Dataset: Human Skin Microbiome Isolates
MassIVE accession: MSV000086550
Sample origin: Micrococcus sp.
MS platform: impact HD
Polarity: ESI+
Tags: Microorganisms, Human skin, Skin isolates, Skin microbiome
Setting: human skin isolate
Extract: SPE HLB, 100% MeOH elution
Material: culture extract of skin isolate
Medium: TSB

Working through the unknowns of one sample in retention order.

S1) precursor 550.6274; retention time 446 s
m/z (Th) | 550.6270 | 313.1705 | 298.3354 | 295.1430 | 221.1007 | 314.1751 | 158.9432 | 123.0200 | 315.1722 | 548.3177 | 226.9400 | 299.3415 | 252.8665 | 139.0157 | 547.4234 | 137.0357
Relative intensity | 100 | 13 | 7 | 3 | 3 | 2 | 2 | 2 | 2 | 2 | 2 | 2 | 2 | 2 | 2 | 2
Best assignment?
Reads as inorganic or metal-containing ion. A better scan would help confirm this. (p = 0.78)

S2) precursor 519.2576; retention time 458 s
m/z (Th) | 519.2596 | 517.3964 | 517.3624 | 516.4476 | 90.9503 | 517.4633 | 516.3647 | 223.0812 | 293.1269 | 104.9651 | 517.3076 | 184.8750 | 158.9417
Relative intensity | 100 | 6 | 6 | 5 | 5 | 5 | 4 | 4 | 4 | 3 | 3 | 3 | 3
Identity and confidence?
Ion formula probably C27H34F3N4O3+. A better scan would help confirm this.

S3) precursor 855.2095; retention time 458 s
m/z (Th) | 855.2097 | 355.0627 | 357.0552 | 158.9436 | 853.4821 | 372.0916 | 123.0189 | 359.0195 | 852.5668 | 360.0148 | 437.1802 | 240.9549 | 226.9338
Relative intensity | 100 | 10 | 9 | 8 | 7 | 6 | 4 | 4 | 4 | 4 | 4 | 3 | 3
assignment | C42H40NaO18+ precursor | C13H16NaO10+ | - | - | - | - | - | - | - | - | C22H29O9+ | - | -
What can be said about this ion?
Ion formula probably C42H40NaO18+. A better scan would help confirm this. (p = 0.81)

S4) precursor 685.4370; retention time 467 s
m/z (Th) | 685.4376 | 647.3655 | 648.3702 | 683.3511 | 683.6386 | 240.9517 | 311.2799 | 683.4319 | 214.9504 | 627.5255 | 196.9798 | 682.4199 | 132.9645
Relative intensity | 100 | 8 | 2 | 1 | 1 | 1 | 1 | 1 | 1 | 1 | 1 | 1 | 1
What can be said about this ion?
Ion formula probably C42H63NaO4P+. Another ion of the same compound would help confirm this.

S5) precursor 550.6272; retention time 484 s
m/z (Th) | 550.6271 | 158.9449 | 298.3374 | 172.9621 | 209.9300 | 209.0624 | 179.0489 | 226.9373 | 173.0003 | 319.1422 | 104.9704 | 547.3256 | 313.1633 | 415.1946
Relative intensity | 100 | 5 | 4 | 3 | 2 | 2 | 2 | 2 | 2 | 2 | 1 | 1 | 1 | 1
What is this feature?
Reads as inorganic or metal-containing ion. A better scan would help confirm this. (p = 0.78)

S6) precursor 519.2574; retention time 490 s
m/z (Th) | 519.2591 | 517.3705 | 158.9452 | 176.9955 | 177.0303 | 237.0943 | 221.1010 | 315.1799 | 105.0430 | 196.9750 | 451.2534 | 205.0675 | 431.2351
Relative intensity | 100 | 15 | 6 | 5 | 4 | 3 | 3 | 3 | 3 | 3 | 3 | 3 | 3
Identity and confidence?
Ion formula probably C27H34F3N4O3+. A better scan would help confirm this.

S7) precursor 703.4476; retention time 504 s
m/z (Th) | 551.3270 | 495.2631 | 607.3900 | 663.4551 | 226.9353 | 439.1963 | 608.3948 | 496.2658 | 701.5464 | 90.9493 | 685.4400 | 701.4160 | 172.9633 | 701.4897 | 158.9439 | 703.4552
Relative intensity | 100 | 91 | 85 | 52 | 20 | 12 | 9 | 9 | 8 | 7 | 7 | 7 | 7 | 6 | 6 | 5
assignment | - | C28H41NaO4P+ | - | C42H64O4P+ (HNaO lost) | - | - | - | - | - | - | - | - | - | - | - | -
Which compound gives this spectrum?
Ion formula probably C42H65NaO5P+. (p = 0.87)

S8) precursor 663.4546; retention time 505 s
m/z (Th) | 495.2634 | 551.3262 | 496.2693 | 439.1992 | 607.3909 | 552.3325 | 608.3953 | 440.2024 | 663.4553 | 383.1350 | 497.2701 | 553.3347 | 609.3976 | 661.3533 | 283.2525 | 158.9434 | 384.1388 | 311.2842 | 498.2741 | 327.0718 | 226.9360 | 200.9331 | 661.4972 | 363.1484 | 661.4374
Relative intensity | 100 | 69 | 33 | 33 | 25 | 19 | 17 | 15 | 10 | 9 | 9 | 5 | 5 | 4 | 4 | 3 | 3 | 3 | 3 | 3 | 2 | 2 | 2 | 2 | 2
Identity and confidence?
Ion formula C42H64O4P+; adduct and structure open. A better scan would help confirm this.

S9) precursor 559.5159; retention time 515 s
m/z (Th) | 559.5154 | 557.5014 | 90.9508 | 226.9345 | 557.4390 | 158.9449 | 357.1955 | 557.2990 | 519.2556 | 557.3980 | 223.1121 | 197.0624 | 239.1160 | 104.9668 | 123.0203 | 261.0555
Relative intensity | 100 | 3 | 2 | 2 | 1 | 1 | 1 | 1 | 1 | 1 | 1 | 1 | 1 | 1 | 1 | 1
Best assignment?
Reads as inorganic or metal-containing ion. A better scan would help confirm this. (p = 0.78)

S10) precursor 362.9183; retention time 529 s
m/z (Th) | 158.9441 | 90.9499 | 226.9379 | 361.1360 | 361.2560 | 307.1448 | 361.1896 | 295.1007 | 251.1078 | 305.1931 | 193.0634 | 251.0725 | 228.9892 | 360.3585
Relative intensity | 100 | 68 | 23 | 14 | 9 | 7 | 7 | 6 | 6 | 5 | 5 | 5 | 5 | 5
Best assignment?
Reads as inorganic or metal-containing ion. A better scan would help confirm this. (p = 0.78)

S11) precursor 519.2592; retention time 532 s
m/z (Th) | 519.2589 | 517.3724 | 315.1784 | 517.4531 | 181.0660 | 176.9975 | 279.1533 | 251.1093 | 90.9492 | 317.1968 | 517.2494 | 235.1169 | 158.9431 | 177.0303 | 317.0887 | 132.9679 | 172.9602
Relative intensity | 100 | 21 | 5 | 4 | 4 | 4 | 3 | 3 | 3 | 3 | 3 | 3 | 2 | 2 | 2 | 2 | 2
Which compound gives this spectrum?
Ion formula probably C27H34F3N4O3+. A better scan would help confirm this.

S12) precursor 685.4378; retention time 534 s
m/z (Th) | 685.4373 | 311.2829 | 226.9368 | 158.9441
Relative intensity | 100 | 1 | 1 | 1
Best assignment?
Ion formula C42H63NaO4P+; adduct and structure open. Another ion of the same compound would help confirm this.

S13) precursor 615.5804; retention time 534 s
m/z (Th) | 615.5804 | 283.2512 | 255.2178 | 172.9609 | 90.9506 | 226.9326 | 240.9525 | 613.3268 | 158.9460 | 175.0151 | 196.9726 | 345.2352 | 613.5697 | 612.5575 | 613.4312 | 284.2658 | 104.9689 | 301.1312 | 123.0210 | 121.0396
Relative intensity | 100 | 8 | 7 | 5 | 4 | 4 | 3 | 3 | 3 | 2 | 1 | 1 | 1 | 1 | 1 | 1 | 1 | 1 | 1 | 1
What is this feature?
Reads as inorganic or metal-containing ion. (p = 0.80)

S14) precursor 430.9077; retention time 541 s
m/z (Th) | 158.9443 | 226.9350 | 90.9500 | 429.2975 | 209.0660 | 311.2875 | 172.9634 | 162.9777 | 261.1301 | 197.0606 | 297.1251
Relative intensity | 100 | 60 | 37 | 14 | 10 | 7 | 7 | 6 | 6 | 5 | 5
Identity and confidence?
Reads as inorganic or metal-containing ion. (p = 0.80)

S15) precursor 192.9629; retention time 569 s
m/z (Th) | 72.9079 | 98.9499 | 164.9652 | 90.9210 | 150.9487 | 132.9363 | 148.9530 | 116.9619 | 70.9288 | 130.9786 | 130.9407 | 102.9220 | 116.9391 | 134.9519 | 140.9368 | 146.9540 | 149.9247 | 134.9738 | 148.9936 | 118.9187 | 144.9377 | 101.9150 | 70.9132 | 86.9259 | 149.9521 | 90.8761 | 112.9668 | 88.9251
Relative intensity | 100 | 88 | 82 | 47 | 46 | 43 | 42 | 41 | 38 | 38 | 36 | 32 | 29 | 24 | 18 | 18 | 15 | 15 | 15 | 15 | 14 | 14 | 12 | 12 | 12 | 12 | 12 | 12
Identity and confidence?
Reads as inorganic or metal-containing ion. (p = 0.80)
